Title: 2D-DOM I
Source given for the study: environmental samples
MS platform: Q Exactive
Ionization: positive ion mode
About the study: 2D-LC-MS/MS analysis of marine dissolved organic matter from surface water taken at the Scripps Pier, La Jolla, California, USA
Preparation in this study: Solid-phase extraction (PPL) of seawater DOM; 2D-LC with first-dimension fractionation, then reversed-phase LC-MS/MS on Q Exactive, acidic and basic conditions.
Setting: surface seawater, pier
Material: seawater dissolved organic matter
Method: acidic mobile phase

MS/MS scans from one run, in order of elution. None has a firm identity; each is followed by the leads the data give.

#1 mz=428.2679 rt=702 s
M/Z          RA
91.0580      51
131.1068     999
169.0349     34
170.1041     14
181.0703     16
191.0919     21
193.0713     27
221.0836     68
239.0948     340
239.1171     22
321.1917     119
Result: By mass alone: 131.1068 C7H15O2+. Formula candidates: C19H42NO7S+ (score 0.15, explains 88%). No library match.

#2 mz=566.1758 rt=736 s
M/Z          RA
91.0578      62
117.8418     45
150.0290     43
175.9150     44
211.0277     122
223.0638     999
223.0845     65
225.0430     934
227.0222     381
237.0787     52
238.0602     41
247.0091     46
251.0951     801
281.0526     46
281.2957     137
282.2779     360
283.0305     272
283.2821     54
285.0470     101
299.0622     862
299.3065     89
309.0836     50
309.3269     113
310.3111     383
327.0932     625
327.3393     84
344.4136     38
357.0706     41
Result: Likely siloxane background ion. Confidence 0.95.

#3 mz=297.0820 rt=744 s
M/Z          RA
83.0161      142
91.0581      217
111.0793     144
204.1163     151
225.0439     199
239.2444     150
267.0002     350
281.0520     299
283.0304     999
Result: Likely iron adduct ion: FeC10H25O4S+. Confidence 0.68.

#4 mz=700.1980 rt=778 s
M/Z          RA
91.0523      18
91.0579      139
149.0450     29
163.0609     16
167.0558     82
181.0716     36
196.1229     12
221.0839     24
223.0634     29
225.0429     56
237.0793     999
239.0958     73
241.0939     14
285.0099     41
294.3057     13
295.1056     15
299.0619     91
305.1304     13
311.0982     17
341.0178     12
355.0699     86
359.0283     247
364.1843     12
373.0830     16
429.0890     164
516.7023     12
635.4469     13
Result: Likely siloxane background ion. Confidence 0.95.
